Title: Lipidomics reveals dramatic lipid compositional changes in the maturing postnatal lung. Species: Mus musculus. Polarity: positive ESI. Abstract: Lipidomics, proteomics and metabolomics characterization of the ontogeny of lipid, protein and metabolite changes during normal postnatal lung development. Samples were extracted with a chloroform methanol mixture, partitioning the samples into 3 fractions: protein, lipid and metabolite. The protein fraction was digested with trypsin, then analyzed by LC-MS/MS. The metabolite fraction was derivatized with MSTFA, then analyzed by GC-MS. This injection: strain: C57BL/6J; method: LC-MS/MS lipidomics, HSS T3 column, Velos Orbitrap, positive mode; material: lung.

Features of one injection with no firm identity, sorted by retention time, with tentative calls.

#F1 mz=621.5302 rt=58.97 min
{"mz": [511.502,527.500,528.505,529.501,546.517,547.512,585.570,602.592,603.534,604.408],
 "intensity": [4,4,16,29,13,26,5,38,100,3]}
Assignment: Reads as inorganic or metal-containing ion. Estimated probability 0.65.

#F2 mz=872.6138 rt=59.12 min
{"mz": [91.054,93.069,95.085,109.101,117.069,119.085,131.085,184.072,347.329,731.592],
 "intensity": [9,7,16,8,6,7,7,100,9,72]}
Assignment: By mass alone: 131.085 C10H11+, 119.085 C9H11+, 117.069 C9H9+, 109.101 C8H13+, 95.085 C7H11+, 93.069 C7H9+, 91.054 C7H7+.

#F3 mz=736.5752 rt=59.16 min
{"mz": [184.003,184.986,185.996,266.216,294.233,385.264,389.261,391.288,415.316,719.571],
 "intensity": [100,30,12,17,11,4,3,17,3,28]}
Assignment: Ion formula probably C40H83NO8P+. This scan alone may not settle the call.

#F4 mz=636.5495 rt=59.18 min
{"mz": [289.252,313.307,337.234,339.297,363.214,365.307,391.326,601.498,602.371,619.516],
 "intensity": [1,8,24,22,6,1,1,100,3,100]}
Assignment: Ion formula probably C39H74NO5+.

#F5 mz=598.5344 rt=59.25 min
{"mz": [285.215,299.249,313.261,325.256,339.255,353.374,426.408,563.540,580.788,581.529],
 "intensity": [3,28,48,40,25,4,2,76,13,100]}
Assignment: Ion formula probably C36H72NO5+. This scan alone may not settle the call. Much of the strong signal is not assigned to this ion.

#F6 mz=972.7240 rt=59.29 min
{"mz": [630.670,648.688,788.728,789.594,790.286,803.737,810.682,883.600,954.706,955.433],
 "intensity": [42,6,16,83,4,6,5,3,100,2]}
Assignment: Ion formula probably C54H102NO13+.

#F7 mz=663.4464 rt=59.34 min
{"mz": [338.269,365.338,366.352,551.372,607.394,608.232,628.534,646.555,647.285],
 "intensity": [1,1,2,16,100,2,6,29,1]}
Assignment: The ion is C42H64O4P+. This scan alone may not settle the call.

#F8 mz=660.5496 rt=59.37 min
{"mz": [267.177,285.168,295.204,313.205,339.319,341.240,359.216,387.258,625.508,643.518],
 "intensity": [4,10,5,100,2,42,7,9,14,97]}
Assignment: The ion is C41H74NO5+. This scan alone may not settle the call.

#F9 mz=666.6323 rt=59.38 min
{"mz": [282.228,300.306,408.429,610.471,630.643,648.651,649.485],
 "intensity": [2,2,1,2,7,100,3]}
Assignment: The ion is C42H84NO4+. This scan alone may not settle the call. Much of the strong signal is not assigned to this ion.

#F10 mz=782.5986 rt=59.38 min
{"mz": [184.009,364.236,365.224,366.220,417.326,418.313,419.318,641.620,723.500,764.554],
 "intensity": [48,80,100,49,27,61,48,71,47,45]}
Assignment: Ion formula probably C45H85NO7P+.

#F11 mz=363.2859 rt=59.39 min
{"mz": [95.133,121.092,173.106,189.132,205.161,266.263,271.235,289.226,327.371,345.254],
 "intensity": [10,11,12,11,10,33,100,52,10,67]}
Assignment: The ion is C23H39O3+. This scan alone may not settle the call. Much of the strong signal is not assigned to this ion.

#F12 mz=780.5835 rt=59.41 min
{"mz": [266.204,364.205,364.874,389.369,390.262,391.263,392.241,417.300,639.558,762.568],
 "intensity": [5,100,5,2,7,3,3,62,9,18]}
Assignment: Ion formula probably C45H83NO7P+.

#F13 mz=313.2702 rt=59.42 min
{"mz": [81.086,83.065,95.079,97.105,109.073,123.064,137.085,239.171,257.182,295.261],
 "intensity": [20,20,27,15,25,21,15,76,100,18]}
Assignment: The ion is C19H37O3+. This scan alone may not settle the call. Much of the strong signal is not assigned to this ion.

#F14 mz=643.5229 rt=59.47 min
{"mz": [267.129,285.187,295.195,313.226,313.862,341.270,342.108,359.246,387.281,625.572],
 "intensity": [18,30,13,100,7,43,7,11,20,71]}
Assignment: The ion is C41H71O5+. This scan alone may not settle the call. Much of the strong signal is not assigned to this ion.

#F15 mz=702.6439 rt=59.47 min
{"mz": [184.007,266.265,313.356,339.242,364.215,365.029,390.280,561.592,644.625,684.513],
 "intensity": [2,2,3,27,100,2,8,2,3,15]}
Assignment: Formula candidates: C44H84N3O3+ 0.39.
